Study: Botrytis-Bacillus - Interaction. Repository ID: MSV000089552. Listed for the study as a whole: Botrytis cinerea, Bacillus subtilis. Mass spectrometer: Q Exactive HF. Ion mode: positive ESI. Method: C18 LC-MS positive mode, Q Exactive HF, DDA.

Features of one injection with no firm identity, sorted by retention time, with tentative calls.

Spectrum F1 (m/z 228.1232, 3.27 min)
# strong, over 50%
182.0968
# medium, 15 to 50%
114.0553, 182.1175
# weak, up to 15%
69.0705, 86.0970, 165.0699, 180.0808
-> The ion is C11H18NO4+.

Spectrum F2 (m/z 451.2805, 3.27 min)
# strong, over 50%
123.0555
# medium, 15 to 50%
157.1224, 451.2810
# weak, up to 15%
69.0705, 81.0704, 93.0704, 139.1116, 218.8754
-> C24H39N2O6+; most likely C24H39N2O6 as [M]+. No structure assigned.
Annotated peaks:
69.0705 = C5H9+
81.0704 = C6H9+
93.0704 = C7H9+
123.0555 = C6H7N2O+
139.1116 = C9H15O+
157.1224 = C9H17O2+
451.2810 = precursor

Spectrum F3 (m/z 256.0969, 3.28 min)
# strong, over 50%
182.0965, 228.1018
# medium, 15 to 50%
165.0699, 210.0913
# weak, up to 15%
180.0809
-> C15H14NO3+; most likely C15H13NO3 as [M+H]+. No structure assigned.
Annotated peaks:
165.0699 = C13H9+ (loss of C2H5NO3)
180.0809 = C13H10N+ (loss of C2H4O3)
182.0965 = C13H12N+ (loss of C2H2O3)
210.0913 = C14H12NO+ (loss of CH2O2)
228.1018 = C14H14NO2+ (loss of CO)
Chance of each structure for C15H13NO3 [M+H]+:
0.31 O=Cc1ccc2n1C(Cc1ccccc1)C(=O)OC2
0.69 none of these

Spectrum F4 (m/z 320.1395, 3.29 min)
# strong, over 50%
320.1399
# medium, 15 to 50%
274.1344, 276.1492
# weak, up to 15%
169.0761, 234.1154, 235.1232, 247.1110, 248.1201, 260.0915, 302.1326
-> C19H18N3O2+; most likely C19H17N3O2 as [M+H]+. No structure assigned.
Annotated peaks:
169.0761 = C11H9N2+ (loss of C8H9NO2)
234.1154 = C16H14N2+•
235.1232 = C16H15N2+ (loss of C3H3NO2)
247.1110 = C16H13N3+•
248.1201 = C18H16O+•
274.1344 = C18H16N3+ (loss of CH2O2)
320.1399 = precursor

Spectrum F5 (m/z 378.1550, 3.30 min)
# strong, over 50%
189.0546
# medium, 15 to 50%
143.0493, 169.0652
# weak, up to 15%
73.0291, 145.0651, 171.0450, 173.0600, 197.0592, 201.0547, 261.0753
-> Ion formula probably C19H24NO7+.
Annotated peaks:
73.0291 = C3H5O2+
143.0493 = C10H7O+
145.0651 = C10H9O+
169.0652 = C12H9O+
171.0450 = C11H7O2+
173.0600 = C11H9O2+
189.0546 = C11H9O3+ (loss of C8H15NO4)
201.0547 = C12H9O3+ (loss of C7H15NO4)
Chance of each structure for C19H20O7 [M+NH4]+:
0.43 C=C(C)C(OC(C)=O)C(OC(C)=O)c1c(OC)ccc2ccc(=O)oc12
0.57 none of these

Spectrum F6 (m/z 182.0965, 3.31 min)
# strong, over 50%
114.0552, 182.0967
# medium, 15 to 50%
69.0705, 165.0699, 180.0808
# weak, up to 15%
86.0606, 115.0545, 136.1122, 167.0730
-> C13H12N+; most likely C13H11N as [M+H]+. No structure assigned.

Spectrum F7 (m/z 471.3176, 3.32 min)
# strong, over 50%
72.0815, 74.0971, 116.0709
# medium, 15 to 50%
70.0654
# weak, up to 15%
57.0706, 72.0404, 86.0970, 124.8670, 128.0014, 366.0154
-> By mass alone: 116.0709 C5H10NO2+, 86.0970 C5H12N+, 74.0971 C4H12N+, 70.0654 C4H8N+. Often a marker: 70.0654 (proline immonium); isomers are possible. No formula scored well. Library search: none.

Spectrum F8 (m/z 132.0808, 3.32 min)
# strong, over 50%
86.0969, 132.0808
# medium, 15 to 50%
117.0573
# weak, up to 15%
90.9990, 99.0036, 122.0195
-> The ion is C9H10N+.

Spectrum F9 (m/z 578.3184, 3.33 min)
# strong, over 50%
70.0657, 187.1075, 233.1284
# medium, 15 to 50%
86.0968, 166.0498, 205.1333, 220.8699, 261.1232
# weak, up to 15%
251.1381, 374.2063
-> Ion formula probably C28H44N5O8+.
Annotated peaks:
70.0657 = C4H8N+
86.0968 = C5H12N+
166.0498 = C8H8NO3+
187.1075 = C8H15N2O3+
205.1333 = C12H17N2O+
233.1284 = C13H17N2O2+
251.1381 = C11H17N5O2+•
261.1232 = C14H17N2O3+

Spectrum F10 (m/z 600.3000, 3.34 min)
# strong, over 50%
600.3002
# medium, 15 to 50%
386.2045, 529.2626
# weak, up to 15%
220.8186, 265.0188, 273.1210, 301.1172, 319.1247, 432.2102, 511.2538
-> Ion formula probably C28H43N5NaO8+.
Annotated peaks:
265.0188 = C7H6N4NaO6+
301.1172 = C14H18N2NaO4+
386.2045 = C16H28N5O6+
432.2102 = C17H30N5O8+ (loss of C11H13Na)
511.2538 = C25H36N4NaO6+ (loss of C3H7NO2)
600.3002 = precursor

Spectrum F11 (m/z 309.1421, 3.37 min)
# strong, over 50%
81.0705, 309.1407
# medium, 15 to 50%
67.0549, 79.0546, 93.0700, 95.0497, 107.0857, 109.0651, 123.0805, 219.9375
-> By mass alone: 123.0805 C8H11O+, 109.0651 C7H9O+, 107.0857 C8H11+, 95.0497 C6H7O+, 93.0700 C7H9+, 81.0705 C6H9+, 79.0546 C6H7+, 67.0549 C5H7+. No formula scored well. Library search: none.

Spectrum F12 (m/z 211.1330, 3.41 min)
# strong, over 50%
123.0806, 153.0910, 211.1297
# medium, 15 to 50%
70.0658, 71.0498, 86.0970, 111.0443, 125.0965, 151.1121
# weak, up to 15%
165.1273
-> Precursor loses CH2O2 to 165.1273, C2H4O2 to 151.1121. By mass alone: 151.1121 C10H15O+, 125.0965 C8H13O+, 123.0806 C8H11O+, 111.0443 C6H7O2+, 86.0970 C5H12N+, 71.0498 C4H7O+. Often a marker: 86.0970 (leucine or isoleucine immonium); isomers are possible. No formula scored well. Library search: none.

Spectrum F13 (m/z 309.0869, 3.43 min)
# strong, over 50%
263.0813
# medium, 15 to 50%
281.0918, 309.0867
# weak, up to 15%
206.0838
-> [M+H]+ of C17H12N2O4, probably Flazin, O=C(O)c1cc2c([nH]c3ccccc32)c(-c2ccc(CO)o2)n1.
Annotated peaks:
263.0813 = C16H11N2O2+ (loss of CH2O2)
309.0867 = precursor
Chance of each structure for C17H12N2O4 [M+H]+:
0.76 Flazin, O=C(O)c1cc2c([nH]c3ccccc32)c(-c2ccc(CO)o2)n1
0.24 none of these

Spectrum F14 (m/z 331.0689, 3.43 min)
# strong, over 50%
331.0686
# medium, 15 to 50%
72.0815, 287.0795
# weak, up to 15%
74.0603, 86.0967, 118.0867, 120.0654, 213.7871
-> The ion is C17H12N2NaO4+. Another ion of the same compound would help confirm this.

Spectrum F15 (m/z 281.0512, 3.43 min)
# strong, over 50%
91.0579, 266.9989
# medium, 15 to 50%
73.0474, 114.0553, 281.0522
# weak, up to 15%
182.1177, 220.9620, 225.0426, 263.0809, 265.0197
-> Likely siloxane background ion.

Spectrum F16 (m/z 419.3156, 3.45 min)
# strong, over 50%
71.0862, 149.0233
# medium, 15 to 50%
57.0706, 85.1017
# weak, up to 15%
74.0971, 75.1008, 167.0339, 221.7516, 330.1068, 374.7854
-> C26H43O4+; most likely C26H42O4 as [M+H]+. No structure assigned.
Annotated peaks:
57.0706 = C4H9+
71.0862 = C5H11+
85.1017 = C6H13+
149.0233 = C8H5O3+
167.0339 = C8H7O4+
Chance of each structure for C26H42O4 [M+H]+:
0.30 Diisononyl phthalate, CC(C)CCCCCCOC(=O)c1ccccc1C(=O)OCCCCCCC(C)C
0.05 Bis(3,5,5-trimethylhexyl) phthalate, CC(CCOC(=O)c1ccccc1C(=O)OCCC(C)CC(C)(C)C)CC(C)(C)C
0.03 bis(2,4-dimethylheptyl) benzene-1,2-dicarboxylate, CCCC(C)CC(C)COC(=O)c1ccccc1C(=O)OCC(C)CC(C)CCC
0.62 none of these

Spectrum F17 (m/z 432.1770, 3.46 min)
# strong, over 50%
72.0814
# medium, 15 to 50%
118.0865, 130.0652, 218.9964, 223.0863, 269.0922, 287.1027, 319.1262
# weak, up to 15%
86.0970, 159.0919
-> By mass alone: 159.0919 C10H11N2+, 130.0652 C9H8N+, 118.0865 C5H12NO2+, 86.0970 C5H12N+, 72.0814 C4H10N+. Often a marker: 130.0652 (indole methylene); isomers are possible. No formula scored well. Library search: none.

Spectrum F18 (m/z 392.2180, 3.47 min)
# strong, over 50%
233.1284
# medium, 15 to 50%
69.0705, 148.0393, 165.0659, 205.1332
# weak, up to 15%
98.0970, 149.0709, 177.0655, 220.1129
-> Ion formula probably C20H30N3O5+. Class: Carboxylic acids and derivatives.
Annotated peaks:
69.0705 = C5H9+
98.0970 = C6H12N+
148.0393 = C8H6NO2+
149.0709 = C8H9N2O+
165.0659 = C8H9N2O2+
177.0655 = C9H9N2O2+
205.1332 = C12H17N2O+ (loss of C8H13NO4)
233.1284 = C13H17N2O2+ (loss of C7H13NO3)

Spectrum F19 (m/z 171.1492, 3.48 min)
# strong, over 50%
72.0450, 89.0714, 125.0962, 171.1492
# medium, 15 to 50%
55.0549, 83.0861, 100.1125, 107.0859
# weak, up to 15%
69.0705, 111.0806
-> C9H19N2O+; most likely C9H18N2O as [M+H]+. No structure assigned.
Annotated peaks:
55.0549 = C4H7+ (loss of C5H12N2O)
69.0705 = C5H9+ (loss of C4H10N2O)
72.0450 = C3H6NO+ (loss of C6H13N)
83.0861 = C6H11+ (loss of C3H8N2O)
89.0714 = C3H9N2O+ (loss of C6H10)
100.1125 = C6H14N+ (loss of C3H5NO)
107.0859 = C8H11+ (loss of CH8N2O)
111.0806 = C7H11O+ (loss of C2H8N2)
125.0962 = C8H13O+ (loss of CH6N2)
171.1492 = precursor
Chance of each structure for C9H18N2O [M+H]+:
0.46 3-Cyclohexyl-1,1-dimethylurea, CN(C)C(=O)NC1CCCCC1
0.54 none of these

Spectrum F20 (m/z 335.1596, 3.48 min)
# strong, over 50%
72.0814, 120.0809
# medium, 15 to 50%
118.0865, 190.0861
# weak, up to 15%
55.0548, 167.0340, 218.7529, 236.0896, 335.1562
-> Ion formula probably C17H23N2O5+.
Annotated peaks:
55.0548 = C4H7+
72.0814 = C4H10N+
118.0865 = C5H12NO2+
120.0809 = C8H10N+
167.0340 = C8H7O4+ (loss of C9H16N2O)
190.0861 = C11H12NO2+ (loss of C6H11NO3)

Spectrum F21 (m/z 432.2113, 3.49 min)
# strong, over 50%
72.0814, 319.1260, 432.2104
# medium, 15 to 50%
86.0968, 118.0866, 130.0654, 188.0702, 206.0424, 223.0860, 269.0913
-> By mass alone: 130.0654 C9H8N+, 118.0866 C5H12NO2+, 86.0968 C5H12N+, 72.0814 C4H10N+. Often a marker: 130.0654 (indole methylene), 86.0968 (leucine or isoleucine immonium); isomers are possible. No formula scored well. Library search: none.

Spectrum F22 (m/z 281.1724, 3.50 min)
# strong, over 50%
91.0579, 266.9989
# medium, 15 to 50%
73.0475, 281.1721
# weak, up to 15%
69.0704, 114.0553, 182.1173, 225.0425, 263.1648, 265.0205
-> Likely siloxane background ion.

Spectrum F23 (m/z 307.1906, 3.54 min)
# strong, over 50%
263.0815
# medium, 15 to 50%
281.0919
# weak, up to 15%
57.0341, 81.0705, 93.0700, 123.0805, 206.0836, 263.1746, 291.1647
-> Ion formula probably C18H27O4+. Another ion of the same compound would help confirm this. Much of the strong signal is not assigned to this ion.

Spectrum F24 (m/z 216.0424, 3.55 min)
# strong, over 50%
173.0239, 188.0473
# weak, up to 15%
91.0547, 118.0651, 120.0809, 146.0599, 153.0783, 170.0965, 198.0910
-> Tentatively N-(4-chloro-2,5-dimethoxyphenyl)formamide, COc1cc(NC=O)c(OC)cc1Cl or a related isomer (C9H10ClNO3, [M+H]+).
Annotated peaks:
91.0547 = C7H7+ (loss of C2H4ClNO3)
118.0651 = C8H8N+ (loss of CH3ClO3)
120.0809 = C8H10N+ (loss of CHClO3)
146.0599 = C9H8NO+ (loss of H3ClO2)
173.0239 = C7H8ClNO2+•
188.0473 = C8H11ClNO2+ (loss of CO)
Chance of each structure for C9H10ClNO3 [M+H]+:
0.34 N-(4-chloro-2,5-dimethoxyphenyl)formamide, COc1cc(NC=O)c(OC)cc1Cl
0.66 none of these

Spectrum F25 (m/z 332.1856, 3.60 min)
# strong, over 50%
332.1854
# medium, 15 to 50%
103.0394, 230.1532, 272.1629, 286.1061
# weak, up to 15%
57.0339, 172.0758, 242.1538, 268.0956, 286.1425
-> Ion formula probably C19H26NO4+.
Annotated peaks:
57.0339 = C3H5O+
103.0394 = C4H7O3+
172.0758 = C11H10NO+ (loss of C8H16O3)
242.1538 = C16H20NO+ (loss of C3H6O3)
332.1854 = precursor

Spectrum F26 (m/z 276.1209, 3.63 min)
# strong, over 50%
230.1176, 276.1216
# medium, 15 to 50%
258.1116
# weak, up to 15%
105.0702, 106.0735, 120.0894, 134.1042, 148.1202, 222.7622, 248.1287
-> The ion is C13H19NNaO4+. Another ion of the same compound would help confirm this.

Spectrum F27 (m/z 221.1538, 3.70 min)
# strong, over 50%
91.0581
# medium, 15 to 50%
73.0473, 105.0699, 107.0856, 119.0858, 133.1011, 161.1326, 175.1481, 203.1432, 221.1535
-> The ion is C14H21O2+.
Annotated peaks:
105.0699 = C8H9+ (loss of C6H12O2)
107.0856 = C8H11+ (loss of C6H10O2)
119.0858 = C9H11+ (loss of C5H10O2)
133.1011 = C10H13+ (loss of C4H8O2)
161.1326 = C12H17+ (loss of C2H4O2)
175.1481 = C13H19+ (loss of CH2O2)
203.1432 = C14H19O+ (loss of H2O)
221.1535 = precursor

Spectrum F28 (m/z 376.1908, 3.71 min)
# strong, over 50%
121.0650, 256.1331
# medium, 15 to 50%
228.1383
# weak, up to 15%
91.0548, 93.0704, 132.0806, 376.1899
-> Ion formula probably C24H26NO3+.
Annotated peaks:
91.0548 = C7H7+
93.0704 = C7H9+
121.0650 = C8H9O+
132.0806 = C9H10N+
228.1383 = C15H18NO+ (loss of C9H8O2)
256.1331 = C16H18NO2+ (loss of C8H8O)
376.1899 = precursor

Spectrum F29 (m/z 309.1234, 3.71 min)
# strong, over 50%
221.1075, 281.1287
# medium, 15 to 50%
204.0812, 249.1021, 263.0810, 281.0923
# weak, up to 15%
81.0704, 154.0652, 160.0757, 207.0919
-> C18H17N2O3+; most likely C18H16N2O3 as [M+H]+. No structure assigned.
Annotated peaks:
81.0704 = C6H9+
154.0652 = C11H8N+ (loss of C7H9NO3)
160.0757 = C10H10NO+ (loss of C8H7NO2)
204.0812 = C15H10N+ (loss of C3H7NO3)
207.0919 = C14H11N2+ (loss of C4H6O3)
221.1075 = C15H13N2+ (loss of C3H4O3)
249.1021 = C16H13N2O+ (loss of C2H4O2)
281.0923 = C16H13N2O3+ (loss of C2H4)
281.1287 = C17H17N2O2+ (loss of CO)

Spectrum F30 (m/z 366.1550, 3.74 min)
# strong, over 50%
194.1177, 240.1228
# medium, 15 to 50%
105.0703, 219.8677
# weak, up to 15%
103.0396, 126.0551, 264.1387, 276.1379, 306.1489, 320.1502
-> C18H24NO7+; most likely C18H23NO7 as [M+H]+. No structure assigned.
Annotated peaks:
103.0396 = C4H7O3+
105.0703 = C8H9+
126.0551 = C6H8NO2+
194.1177 = C11H16NO2+ (loss of C7H8O5)
240.1228 = C12H18NO4+ (loss of C6H6O3)
320.1502 = C17H22NO5+ (loss of CH2O2)

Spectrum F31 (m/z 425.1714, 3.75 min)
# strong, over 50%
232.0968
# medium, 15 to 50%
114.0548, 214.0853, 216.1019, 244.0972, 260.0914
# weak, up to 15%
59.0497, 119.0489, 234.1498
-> C23H25N2O6+; most likely C23H24N2O6 as [M+H]+. No structure assigned.
Annotated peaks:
59.0497 = C3H7O+
114.0548 = C5H8NO2+
119.0489 = C8H7O+
216.1019 = C13H14NO2+
232.0968 = C13H14NO3+ (loss of C10H11NO3)
234.1498 = C14H20NO2+ (loss of C9H5NO4)
244.0972 = C14H14NO3+ (loss of C9H11NO3)

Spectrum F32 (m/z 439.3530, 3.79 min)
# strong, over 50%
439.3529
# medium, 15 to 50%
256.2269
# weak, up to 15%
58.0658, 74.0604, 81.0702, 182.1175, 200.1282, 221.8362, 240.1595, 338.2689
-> Tentatively CC1(C)CC2(CC(C)(C)N1)OC1(CCCCCCCCCCC1)N(CC(O)CO)C2=O (C25H46N2O4, [M+H]+).
Annotated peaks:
58.0658 = C3H8N+
74.0604 = C3H8NO+
81.0702 = C6H9+
182.1175 = C10H16NO2+
200.1282 = C10H18NO3+
240.1595 = C13H22NO3+ (loss of C12H25NO)
256.2269 = C15H30NO2+ (loss of C10H17NO2)
439.3529 = precursor
Chance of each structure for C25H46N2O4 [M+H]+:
0.62 CC1(C)CC2(CC(C)(C)N1)OC1(CCCCCCCCCCC1)N(CC(O)CO)C2=O
0.38 none of these

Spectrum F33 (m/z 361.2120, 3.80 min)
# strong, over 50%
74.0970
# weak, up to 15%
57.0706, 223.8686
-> C20H29N2O4+; most likely C20H28N2O4 as [M+H]+. No structure assigned. A better scan would help confirm this.
Annotated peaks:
57.0706 = C4H9+
74.0970 = C4H12N+

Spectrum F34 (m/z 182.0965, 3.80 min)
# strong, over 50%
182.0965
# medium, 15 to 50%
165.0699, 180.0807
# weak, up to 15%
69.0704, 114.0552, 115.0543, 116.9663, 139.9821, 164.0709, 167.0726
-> The ion is C13H12N+.
